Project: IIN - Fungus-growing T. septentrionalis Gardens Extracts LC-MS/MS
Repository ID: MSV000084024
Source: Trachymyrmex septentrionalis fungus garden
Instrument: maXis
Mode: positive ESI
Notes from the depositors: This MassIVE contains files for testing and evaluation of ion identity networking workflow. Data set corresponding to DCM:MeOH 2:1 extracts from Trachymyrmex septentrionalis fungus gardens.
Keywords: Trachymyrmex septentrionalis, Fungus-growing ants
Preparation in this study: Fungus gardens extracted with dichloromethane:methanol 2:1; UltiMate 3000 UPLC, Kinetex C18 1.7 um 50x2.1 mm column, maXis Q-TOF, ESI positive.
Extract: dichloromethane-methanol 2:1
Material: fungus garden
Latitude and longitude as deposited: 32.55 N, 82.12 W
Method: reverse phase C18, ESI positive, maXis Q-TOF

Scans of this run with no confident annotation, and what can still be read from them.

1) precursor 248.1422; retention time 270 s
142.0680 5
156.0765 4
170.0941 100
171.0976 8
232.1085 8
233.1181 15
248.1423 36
The ion is C18H18N+. A better scan would help confirm this. Much of the strong signal is not assigned to this ion.

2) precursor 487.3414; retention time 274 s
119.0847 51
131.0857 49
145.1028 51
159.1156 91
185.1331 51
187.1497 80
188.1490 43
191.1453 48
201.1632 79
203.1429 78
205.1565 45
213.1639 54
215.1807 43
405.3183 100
Likely formula C30H46O5 ([M+H]+, ion C30H47O5+).
Chance of each structure for C30H48O6 [M+H-H2O]+: Myrianthic acid, CC1CCC2(C(=O)O)CCC3(C)C(=CCC4C5(C)CC(O)C(O)C(C)(CO)C5CCC43C)C2C1(C)O (0.11); not listed (0.89)
Fragment ions: m/z 119.0847 C9H11+; m/z 131.0857 C10H11+; m/z 159.1156 C12H15+; m/z 185.1331 C14H17+; m/z 201.1632 C15H21+; m/z 203.1429 C14H19O+; m/z 213.1639 C16H21+; m/z 215.1807 C16H23+; m/z 405.3183 C29H41O+ (CH6O4 lost)

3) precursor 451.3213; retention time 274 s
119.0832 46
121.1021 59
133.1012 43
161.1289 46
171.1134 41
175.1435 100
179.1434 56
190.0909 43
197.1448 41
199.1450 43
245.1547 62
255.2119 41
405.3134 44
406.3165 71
Tentative composition C30H43O3+. This ion alone may not settle the call. Much of the strong signal is not assigned to this ion.

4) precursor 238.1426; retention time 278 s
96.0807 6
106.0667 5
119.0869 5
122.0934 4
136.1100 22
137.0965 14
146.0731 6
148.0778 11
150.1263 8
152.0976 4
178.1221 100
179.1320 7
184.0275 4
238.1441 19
Likely formula C13H19NO3 ([M+H]+, ion C13H20NO3+). A better scan would help confirm this.
Fragment ions: m/z 96.0807 C6H10N+ (C7H10O3 lost); m/z 137.0965 C9H13O+ (C4H7NO2 lost); m/z 150.1263 C10H16N+ (C3H4O3 lost); m/z 178.1221 C11H16NO+ (C2H4O2 lost); m/z 238.1441 precursor

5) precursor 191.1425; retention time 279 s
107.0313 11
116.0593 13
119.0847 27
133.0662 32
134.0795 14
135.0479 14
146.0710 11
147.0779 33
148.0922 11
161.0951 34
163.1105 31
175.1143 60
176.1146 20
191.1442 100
Tentative composition C13H19O+.

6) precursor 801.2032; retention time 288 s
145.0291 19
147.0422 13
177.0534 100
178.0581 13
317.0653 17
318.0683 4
Tentatively COc1cc(C=CC(=O)OCC2OC(Oc3c(-c4ccc(O)c(OC)c4)oc4cc(O)cc(O)c4c3=O)C(O)C(OC(=O)C=Cc3ccc(O)cc3)C2O)ccc1O or a related isomer (C41H36O17, [M+H]+).
Chance of each structure for C41H36O17 [M+H]+: COc1cc(C=CC(=O)OCC2OC(Oc3c(-c4ccc(O)c(OC)c4)oc4cc(O)cc(O)c4c3=O)C(O)C(OC(=O)C=Cc3ccc(O)cc3)C2O)ccc1O (0.25); not listed (0.75)
Fragment ions: m/z 145.0291 C9H5O2+; m/z 177.0534 C10H9O3+; m/z 317.0653 C16H13O7+

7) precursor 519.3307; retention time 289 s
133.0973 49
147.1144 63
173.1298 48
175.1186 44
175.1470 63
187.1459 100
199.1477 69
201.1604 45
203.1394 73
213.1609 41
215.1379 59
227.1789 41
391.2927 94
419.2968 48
Tentative composition C30H47O7+. A better scan would help confirm this. Much of the strong signal is not assigned to this ion.

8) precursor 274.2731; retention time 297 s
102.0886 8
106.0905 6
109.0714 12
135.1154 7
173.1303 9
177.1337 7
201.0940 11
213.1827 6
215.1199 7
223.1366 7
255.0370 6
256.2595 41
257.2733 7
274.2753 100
Tentative composition C16H36NO2+.

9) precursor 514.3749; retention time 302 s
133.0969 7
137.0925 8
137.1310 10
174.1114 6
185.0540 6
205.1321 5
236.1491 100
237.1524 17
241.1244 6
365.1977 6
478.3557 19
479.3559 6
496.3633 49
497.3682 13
Precursor loses H2O to 496.3633, 2 H2O to 478.3557. No formula scored well. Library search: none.

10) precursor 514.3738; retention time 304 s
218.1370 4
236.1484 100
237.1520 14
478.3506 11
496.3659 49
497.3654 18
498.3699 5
Precursor loses H2O to 496.3659, 2 H2O to 478.3506. No formula scored well. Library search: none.

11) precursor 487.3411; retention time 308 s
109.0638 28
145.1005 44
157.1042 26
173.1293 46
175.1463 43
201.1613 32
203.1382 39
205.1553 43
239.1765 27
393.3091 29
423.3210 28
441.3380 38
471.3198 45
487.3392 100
The ion is C30H47O5+. A better scan would help confirm this. Much of the strong signal is not assigned to this ion.

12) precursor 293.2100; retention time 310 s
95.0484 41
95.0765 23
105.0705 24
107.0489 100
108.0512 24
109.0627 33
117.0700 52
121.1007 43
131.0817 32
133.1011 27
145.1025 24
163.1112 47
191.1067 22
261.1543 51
Likely formula C18H28O3 ([M+H]+, ion C18H29O3+). Much of the strong signal is not assigned to this ion.

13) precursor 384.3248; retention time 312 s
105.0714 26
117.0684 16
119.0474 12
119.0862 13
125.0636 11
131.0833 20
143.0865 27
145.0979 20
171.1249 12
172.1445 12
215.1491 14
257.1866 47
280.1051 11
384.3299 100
By mass alone: 143.0865 C11H11+, 119.0862 C9H11+. No formula scored well. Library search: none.

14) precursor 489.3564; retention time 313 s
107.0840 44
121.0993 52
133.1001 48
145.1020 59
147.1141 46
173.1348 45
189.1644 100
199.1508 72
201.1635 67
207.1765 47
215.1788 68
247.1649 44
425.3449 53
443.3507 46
Likely Asiatic Acid, CC1CCC2(C(=O)O)CCC3(C)C(=CCC4C5(C)CC(O)C(O)C(C)(CO)C5CCC43C)C2C1C or a close isomer (C30H48O5, [M+H]+).
Chance of each structure for C30H48O5 [M+H]+: Asiatic Acid, CC1CCC2(C(=O)O)CCC3(C)C(=CCC4C5(C)CC(O)C(O)C(C)(CO)C5CCC43C)C2C1C (0.16); bayogenin, CC1(C)CCC2(C(=O)O)CCC3(C)C(=CCC4C5(C)CC(O)C(O)C(C)(CO)C5CCC43C)C2C1 (0.10); spathodic acid, CC1(C)CCC2(C(=O)O)CCC3(C)C(=CCC4C5(C)CCC(O)C(C)(CO)C5CCC43C)C2C1O (0.07); euscaphic acid, CC1CCC2(C(=O)O)CCC3(C)C(=CCC4C5(C)CC(O)C(O)C(C)(C)C5CCC43C)C2C1(C)O (0.06); nipponogenin E, CC1(CO)CCC2(C(=O)O)CCC3(C)C(=CCC4C5(C)CCC(O)C(C)(CO)C5CCC43C)C2C1 (0.05); not listed (0.56)
Fragment ions: m/z 133.1001 C10H13+; m/z 145.1020 C11H13+; m/z 189.1644 C14H21+; m/z 201.1635 C15H21+; m/z 215.1788 C16H23+; m/z 443.3507 C29H47O3+ (CH2O2 lost)

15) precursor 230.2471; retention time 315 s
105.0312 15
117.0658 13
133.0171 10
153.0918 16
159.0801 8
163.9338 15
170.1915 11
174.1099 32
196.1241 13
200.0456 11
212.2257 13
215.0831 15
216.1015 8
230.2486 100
Tentative composition C14H32NO+. Much of the strong signal is not assigned to this ion.

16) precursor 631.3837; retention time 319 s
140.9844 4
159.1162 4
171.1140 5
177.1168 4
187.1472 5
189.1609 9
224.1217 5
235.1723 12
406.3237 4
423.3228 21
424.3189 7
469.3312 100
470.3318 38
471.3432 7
Tentative composition C36H55O9+. A better scan would help confirm this.
Fragment ions: m/z 187.1472 C14H19+; m/z 423.3228 C29H43O2+; m/z 469.3312 C30H45O4+ (C6H10O5 lost); m/z 471.3432 C30H47O4+ (C6H8O5 lost)

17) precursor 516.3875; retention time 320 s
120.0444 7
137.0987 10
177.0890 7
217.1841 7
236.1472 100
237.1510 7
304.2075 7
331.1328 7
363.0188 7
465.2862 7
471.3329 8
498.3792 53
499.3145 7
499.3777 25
Precursor loses H2O to 498.3792. Formula candidates: C26H55NNaO7+ (57% of fragment height). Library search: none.

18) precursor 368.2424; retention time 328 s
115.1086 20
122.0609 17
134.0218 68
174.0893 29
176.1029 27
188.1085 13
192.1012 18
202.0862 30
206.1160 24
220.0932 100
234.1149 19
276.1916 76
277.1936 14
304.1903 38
Tentative composition C20H34NO5+.
Fragment ions: m/z 122.0609 C7H8NO+; m/z 188.1085 C12H14NO+ (C8H20O4 lost); m/z 192.1012 C11H14NO2+ (C9H20O3 lost); m/z 202.0862 C12H12NO2+ (C8H22O3 lost); m/z 206.1160 C12H16NO2+ (C8H18O3 lost); m/z 304.1903 C18H26NO3+ (C2H8O2 lost)

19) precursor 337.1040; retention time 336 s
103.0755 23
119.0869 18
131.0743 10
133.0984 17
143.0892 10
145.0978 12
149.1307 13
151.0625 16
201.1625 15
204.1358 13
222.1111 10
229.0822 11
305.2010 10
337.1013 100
The ion is C18H18NaO5+. A better scan would help confirm this.

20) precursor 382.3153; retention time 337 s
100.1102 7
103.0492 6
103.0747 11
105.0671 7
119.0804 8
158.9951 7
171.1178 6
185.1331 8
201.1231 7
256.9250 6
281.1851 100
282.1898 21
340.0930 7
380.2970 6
By mass alone: 171.1178 C13H15+, 119.0804 C4H11N2O2+, 103.0492 C3H7N2O2+. No formula scored well. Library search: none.

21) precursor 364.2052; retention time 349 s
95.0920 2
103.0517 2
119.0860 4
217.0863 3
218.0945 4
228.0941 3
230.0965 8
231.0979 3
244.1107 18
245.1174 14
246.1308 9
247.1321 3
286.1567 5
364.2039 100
Likely formula C27H25N ([M+H]+, ion C27H26N+).
Fragment ions: m/z 119.0860 C9H11+; m/z 218.0945 C16H12N+ (C11H14 lost); m/z 230.0965 C17H12N+ (C10H14 lost); m/z 244.1107 C18H14N+ (C9H12 lost); m/z 286.1567 C21H20N+ (C6H6 lost)

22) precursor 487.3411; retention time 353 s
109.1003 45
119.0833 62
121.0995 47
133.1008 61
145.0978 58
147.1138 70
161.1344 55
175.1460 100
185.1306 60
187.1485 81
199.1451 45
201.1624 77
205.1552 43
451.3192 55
Likely formula C30H46O5 ([M+H]+, ion C30H47O5+). Much of the strong signal is not assigned to this ion.

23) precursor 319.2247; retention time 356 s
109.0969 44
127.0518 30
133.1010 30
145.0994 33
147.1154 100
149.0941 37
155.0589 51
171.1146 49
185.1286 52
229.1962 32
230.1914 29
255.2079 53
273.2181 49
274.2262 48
Likely formula C20H30O3 ([M+H]+, ion C20H31O3+). Much of the strong signal is not assigned to this ion.

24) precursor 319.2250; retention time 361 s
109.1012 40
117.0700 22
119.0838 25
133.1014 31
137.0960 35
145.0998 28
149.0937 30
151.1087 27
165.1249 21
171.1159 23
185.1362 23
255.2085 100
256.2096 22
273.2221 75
Likely formula C20H30O3 ([M+H]+, ion C20H31O3+).
Fragment ions: m/z 109.1012 C8H13+; m/z 117.0700 C9H9+; m/z 133.1014 C10H13+ (C10H18O3 lost); m/z 137.0960 C9H13O+ (C11H18O2 lost); m/z 145.0998 C11H13+ (C9H18O3 lost); m/z 171.1159 C13H15+ (C7H16O3 lost); m/z 255.2085 C19H27+ (CH2O2 + H2O lost); m/z 273.2221 C19H29O+ (CH2O2 lost)

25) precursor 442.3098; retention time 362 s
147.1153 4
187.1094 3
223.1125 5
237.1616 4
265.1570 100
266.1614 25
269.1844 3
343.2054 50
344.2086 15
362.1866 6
Tentative composition C31H40NO+.
Fragment ions: m/z 223.1125 C16H15O+; m/z 237.1616 C18H21+; m/z 265.1570 C19H21O+ (C12H19N lost); m/z 343.2054 C25H27O+ (C6H13N lost)

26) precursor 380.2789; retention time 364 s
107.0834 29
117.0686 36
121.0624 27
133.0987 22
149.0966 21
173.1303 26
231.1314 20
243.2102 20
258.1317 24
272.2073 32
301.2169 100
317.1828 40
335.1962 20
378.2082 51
Tentative composition C22H38NO4+. Much of the strong signal is not assigned to this ion.

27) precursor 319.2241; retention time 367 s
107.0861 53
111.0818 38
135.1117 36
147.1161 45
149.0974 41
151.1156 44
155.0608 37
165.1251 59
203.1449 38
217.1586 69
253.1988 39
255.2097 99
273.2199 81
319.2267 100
Tentative composition C20H31O3+.

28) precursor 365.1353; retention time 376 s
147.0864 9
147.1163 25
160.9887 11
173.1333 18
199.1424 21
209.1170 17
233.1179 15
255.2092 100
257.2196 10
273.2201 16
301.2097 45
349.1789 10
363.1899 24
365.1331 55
The ion is C20H22NaO5+. This ion alone may not settle the call. Much of the strong signal is not assigned to this ion.

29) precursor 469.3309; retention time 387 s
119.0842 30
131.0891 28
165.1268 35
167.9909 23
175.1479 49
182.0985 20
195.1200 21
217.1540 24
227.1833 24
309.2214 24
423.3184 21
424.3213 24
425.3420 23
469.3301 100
The ion is C30H45O4+. A better scan would help confirm this.
